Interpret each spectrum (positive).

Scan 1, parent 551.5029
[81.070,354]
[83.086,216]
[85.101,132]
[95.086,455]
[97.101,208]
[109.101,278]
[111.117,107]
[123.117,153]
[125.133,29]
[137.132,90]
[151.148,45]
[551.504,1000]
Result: Best ion formula, uncertain: C35H67O4+. Class: Glycerolipids. Estimated probability 0.70. Retention 313 s.
Annotated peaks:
  m/z 81.070 C6H9+
  m/z 83.086 C6H11+
  m/z 85.101 C6H13+
  m/z 95.086 C7H11+
  m/z 97.101 C7H13+
  m/z 109.101 C8H13+
  m/z 111.117 C8H15+
  m/z 123.117 C9H15+
  m/z 125.133 C9H17+
  m/z 137.132 C10H17+
  m/z 151.148 C11H19+
  m/z 551.504 C35H67O4+ precursor

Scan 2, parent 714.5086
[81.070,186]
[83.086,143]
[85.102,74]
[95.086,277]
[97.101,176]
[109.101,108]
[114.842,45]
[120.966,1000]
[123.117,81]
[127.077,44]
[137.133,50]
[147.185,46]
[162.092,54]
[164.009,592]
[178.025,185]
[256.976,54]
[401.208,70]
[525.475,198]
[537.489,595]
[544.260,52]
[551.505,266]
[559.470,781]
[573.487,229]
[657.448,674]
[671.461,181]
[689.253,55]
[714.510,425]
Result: The ion is C37H74NNaO8P+. Class: Glycerophospholipids. Estimated probability 0.97. Retention 306 s.
Annotated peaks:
  m/z 81.070 C6H9+
  m/z 83.086 C6H11+
  m/z 85.102 C6H13+
  m/z 95.086 C7H11+
  m/z 97.101 C7H13+
  m/z 109.101 C8H13+
  m/z 123.117 C9H15+
  m/z 137.133 C10H17+
  m/z 162.092 C10H12NO+
  m/z 164.009 C2H8NNaO4P+
  m/z 178.025 C3H10NNaO4P+
  m/z 401.208 C18H35NaO6P+
  m/z 551.505 C35H67O4+ loss of C2H7NNaO4P
  m/z 573.487 C35H66NaO4+ loss of C2H8NO4P
  m/z 657.448 C34H67NaO8P+ loss of C3H7N
  m/z 671.461 C35H69NaO8P+ loss of C2H5N
  m/z 714.510 C37H74NNaO8P+ precursor

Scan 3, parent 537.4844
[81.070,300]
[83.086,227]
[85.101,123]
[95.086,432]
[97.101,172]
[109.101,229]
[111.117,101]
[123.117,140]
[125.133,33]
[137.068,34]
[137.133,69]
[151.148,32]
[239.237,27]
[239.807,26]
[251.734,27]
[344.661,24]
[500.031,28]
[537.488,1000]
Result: Fragments with one fitting formula: 151.148 C11H19+, 137.133 C10H17+, 125.133 C9H17+, 123.117 C9H15+, 111.117 C8H15+, 109.101 C8H13+, 97.101 C7H13+, 95.086 C7H11+, 85.101 C6H13+, 83.086 C6H11+, 81.070 C6H9+. Retention 308 s.

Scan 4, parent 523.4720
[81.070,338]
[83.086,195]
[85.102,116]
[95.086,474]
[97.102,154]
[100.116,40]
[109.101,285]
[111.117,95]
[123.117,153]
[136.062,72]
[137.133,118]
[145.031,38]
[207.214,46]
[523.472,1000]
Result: Best ion formula, uncertain: C33H63O4+. Estimated probability 0.66. Retention 305 s.
Annotated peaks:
  m/z 81.070 C6H9+
  m/z 83.086 C6H11+
  m/z 85.102 C6H13+
  m/z 95.086 C7H11+
  m/z 97.102 C7H13+
  m/z 109.101 C8H13+
  m/z 111.117 C8H15+
  m/z 123.117 C9H15+
  m/z 137.133 C10H17+
  m/z 523.472 C33H63O4+ precursor

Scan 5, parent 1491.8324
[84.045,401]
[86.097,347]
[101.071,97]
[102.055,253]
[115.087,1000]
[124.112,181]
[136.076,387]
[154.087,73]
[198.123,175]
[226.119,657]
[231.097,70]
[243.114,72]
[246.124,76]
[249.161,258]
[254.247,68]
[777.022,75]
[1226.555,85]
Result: C74H115N12O20+; most likely C74H114N12O20 as [M+H]+. No structure assigned. Class: Peptidomimetics. Estimated probability 0.94. Retention 309 s.
Annotated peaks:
  m/z 84.045 C4H6NO+
  m/z 86.097 C5H12N+
  m/z 101.071 C4H9N2O+
  m/z 102.055 C4H8NO2+
  m/z 115.087 C5H11N2O+
  m/z 124.112 C8H14N+
  m/z 136.076 C8H10NO+
  m/z 154.087 C8H12NO2+
  m/z 198.123 C9H16N3O2+
  m/z 226.119 C10H16N3O3+
  m/z 231.097 C9H15N2O5+
  m/z 243.114 C14H15N2O2+
  m/z 246.124 C13H16N3O2+
  m/z 249.161 C14H21N2O2+
  m/z 1226.555 C56H80N11O20+
Ranked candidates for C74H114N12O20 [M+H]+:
  Plipastatin B 1, CCCCCCCCCCCCCC(O)CC(=O)NC(CCC(=O)O)C(=O)NC(CCCN)C(=O)NC1Cc2ccc(cc2)OC(=O)C(C(C)CC)NC(=O)C(Cc2ccc(O)cc2)NC(=O)C(CCC(N)=O)NC(=O)C2CCCN2C(=O)C(C(C)C)NC(=O)C(CCC(=O)O)NC(=O)C(C(C)O)NC1=O: 30%
  SNA-60-367-8, CCCCCCCCCCCCCCC(O)CC(=O)NC(CCC(=O)O)C(=O)NC(CCCN)C(=O)NC1Cc2ccc(cc2)OC(=O)C(C(C)C)NC(=O)C(Cc2ccc(O)cc2)NC(=O)C(CCC(N)=O)NC(=O)C2CCCN2C(=O)C(C(C)C)NC(=O)C(CCC(=O)O)NC(=O)C(C(C)O)NC1=O: 9%
  none of these: 61%

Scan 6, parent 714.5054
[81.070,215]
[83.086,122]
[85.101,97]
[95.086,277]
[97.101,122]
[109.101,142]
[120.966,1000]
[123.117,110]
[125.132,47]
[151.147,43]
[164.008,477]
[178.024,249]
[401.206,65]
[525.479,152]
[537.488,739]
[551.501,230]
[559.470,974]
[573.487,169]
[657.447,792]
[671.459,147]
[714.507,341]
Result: The ion is C37H74NNaO8P+. Class: Glycerophospholipids. Estimated probability 0.97. Retention 310 s.
Annotated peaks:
  m/z 81.070 C6H9+
  m/z 83.086 C6H11+
  m/z 85.101 C6H13+
  m/z 95.086 C7H11+
  m/z 97.101 C7H13+
  m/z 109.101 C8H13+
  m/z 123.117 C9H15+
  m/z 125.132 C9H17+
  m/z 164.008 C2H8NNaO4P+
  m/z 178.024 C3H10NNaO4P+
  m/z 401.206 C18H35NaO6P+
  m/z 573.487 C35H66NaO4+ loss of C2H8NO4P
  m/z 657.447 C34H67NaO8P+ loss of C3H7N
  m/z 671.459 C35H69NaO8P+ loss of C2H5N
  m/z 714.507 C37H74NNaO8P+ precursor

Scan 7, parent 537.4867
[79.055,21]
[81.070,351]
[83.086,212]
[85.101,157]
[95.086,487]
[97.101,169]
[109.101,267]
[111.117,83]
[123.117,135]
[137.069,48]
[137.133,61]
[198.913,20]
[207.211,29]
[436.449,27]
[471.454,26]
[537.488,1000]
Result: Tentative formulas, best first: C34H65O4+ (score 0.83, explains 89%). Assuming C34H65O4+: fragment formulas: 471.454 C33H59O+, 207.211 C15H27+, 137.133 C10H17+, 123.117 C9H15+, 111.117 C8H15+, 109.101 C8H13+, 97.101 C7H13+, 95.086 C7H11+, 85.101 C6H13+, 83.086 C6H11+, 81.070 C6H9+, 79.055 C6H7+. Retention 311 s.

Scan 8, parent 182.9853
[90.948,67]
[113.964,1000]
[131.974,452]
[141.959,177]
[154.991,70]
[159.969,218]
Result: Reads as inorganic or metal-containing ion. Estimated probability 0.80. Retention 303 s.

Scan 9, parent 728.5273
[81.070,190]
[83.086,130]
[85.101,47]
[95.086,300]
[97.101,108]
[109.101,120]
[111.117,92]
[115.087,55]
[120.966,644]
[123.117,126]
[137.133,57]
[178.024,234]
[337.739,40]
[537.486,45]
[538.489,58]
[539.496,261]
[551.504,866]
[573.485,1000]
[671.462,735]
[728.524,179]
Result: Best ion formula, uncertain: C37H77NO10P+. What was isolated is the M+2 isotope of that ion. Estimated probability 0.54. Retention 313 s.

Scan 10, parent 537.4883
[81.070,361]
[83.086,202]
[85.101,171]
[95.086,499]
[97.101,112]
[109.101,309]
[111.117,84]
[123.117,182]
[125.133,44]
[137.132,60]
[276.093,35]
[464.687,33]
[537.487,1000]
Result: Tentative formulas, best first: C34H65O4+ (score 0.87, explains 96%). Assuming C34H65O4+: fragment formulas: 137.132 C10H17+, 125.133 C9H17+, 123.117 C9H15+, 111.117 C8H15+, 109.101 C8H13+, 97.101 C7H13+, 95.086 C7H11+, 85.101 C6H13+, 83.086 C6H11+, 81.070 C6H9+. Retention 305 s.

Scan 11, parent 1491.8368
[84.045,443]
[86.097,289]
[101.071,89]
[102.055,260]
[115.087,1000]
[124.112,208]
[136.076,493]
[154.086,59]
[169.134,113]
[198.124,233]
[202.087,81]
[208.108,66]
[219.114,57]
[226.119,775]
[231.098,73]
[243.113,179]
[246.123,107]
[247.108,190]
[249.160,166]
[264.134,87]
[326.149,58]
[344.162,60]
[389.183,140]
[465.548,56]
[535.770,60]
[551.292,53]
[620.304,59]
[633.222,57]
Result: C74H115N12O20+; most likely C74H114N12O20 as [M+H]+. No structure assigned. Class: Peptidomimetics. Estimated probability 0.95. Retention 312 s.
Annotated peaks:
  m/z 84.045 C4H6NO+
  m/z 86.097 C5H12N+
  m/z 101.071 C4H9N2O+
  m/z 102.055 C4H8NO2+
  m/z 115.087 C5H11N2O+
  m/z 124.112 C8H14N+
  m/z 136.076 C8H10NO+
  m/z 154.086 C8H12NO2+
  m/z 169.134 C9H17N2O+
  m/z 198.124 C9H16N3O2+
  m/z 202.087 C12H12NO2+
  m/z 208.108 C10H14N3O2+
  m/z 219.114 C12H15N2O2+
  m/z 226.119 C10H16N3O3+
  m/z 231.098 C9H15N2O5+
  m/z 243.113 C14H15N2O2+
  m/z 246.123 C13H16N3O2+
  m/z 247.108 C13H15N2O3+
  m/z 249.160 C14H21N2O2+
  m/z 264.134 C13H18N3O3+
Ranked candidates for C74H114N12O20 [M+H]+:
  Plipastatin B 1, CCCCCCCCCCCCCC(O)CC(=O)NC(CCC(=O)O)C(=O)NC(CCCN)C(=O)NC1Cc2ccc(cc2)OC(=O)C(C(C)CC)NC(=O)C(Cc2ccc(O)cc2)NC(=O)C(CCC(N)=O)NC(=O)C2CCCN2C(=O)C(C(C)C)NC(=O)C(CCC(=O)O)NC(=O)C(C(C)O)NC1=O: 30%
  SNA-60-367-8, CCCCCCCCCCCCCCC(O)CC(=O)NC(CCC(=O)O)C(=O)NC(CCCN)C(=O)NC1Cc2ccc(cc2)OC(=O)C(C(C)C)NC(=O)C(Cc2ccc(O)cc2)NC(=O)C(CCC(N)=O)NC(=O)C2CCCN2C(=O)C(C(C)C)NC(=O)C(CCC(=O)O)NC(=O)C(C(C)O)NC1=O: 9%
  none of these: 61%

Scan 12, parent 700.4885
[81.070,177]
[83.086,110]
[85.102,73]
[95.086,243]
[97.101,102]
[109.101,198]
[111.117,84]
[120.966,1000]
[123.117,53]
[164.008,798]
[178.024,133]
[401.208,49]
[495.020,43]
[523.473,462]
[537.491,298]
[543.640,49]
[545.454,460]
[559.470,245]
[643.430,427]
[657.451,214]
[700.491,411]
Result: The ion is C36H72NNaO8P+. Class: Glycerophospholipids. Estimated probability 0.97. Retention 312 s.
Annotated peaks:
  m/z 81.070 C6H9+
  m/z 83.086 C6H11+
  m/z 85.102 C6H13+
  m/z 95.086 C7H11+
  m/z 97.101 C7H13+
  m/z 109.101 C8H13+
  m/z 111.117 C8H15+
  m/z 123.117 C9H15+
  m/z 164.008 C2H8NNaO4P+
  m/z 178.024 C3H10NNaO4P+
  m/z 401.208 C18H35NaO6P+
  m/z 537.491 C34H65O4+ loss of C2H7NNaO4P
  m/z 559.470 C34H64NaO4+ loss of C2H8NO4P
  m/z 643.430 C33H65NaO8P+ loss of C3H7N
  m/z 657.451 C34H67NaO8P+ loss of C2H5N
  m/z 700.491 C36H72NNaO8P+ precursor

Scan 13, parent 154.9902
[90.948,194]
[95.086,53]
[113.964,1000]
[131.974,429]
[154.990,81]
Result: Likely iron adduct ion: FeC4H7N2O+. Estimated probability 0.92. Retention 311 s.

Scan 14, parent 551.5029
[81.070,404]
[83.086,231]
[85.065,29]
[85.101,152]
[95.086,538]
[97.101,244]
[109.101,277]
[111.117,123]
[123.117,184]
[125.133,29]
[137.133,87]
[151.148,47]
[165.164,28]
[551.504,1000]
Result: Best ion formula, uncertain: C35H67O4+. Class: Glycerolipids. Estimated probability 0.70. Retention 307 s.
Annotated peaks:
  m/z 81.070 C6H9+
  m/z 83.086 C6H11+
  m/z 85.065 C5H9O+
  m/z 85.101 C6H13+
  m/z 95.086 C7H11+
  m/z 97.101 C7H13+
  m/z 109.101 C8H13+
  m/z 111.117 C8H15+
  m/z 123.117 C9H15+
  m/z 125.133 C9H17+
  m/z 137.133 C10H17+
  m/z 151.148 C11H19+
  m/z 165.164 C12H21+
  m/z 551.504 C35H67O4+ precursor

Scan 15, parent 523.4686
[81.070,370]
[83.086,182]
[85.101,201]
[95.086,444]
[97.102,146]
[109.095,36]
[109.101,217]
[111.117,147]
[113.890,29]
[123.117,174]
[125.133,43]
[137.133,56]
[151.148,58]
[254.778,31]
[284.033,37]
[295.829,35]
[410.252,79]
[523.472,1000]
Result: Best ion formula, uncertain: C33H63O4+. Estimated probability 0.66. Retention 311 s.
Annotated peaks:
  m/z 81.070 C6H9+
  m/z 83.086 C6H11+
  m/z 85.101 C6H13+
  m/z 95.086 C7H11+
  m/z 97.102 C7H13+
  m/z 109.101 C8H13+
  m/z 111.117 C8H15+
  m/z 123.117 C9H15+
  m/z 125.133 C9H17+
  m/z 137.133 C10H17+
  m/z 151.148 C11H19+
  m/z 523.472 C33H63O4+ precursor

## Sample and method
Source: Bacillus subtilis
Mass spectrometer: Q Exactive
Dataset: Bacillus-Fungus interaction IV
Repository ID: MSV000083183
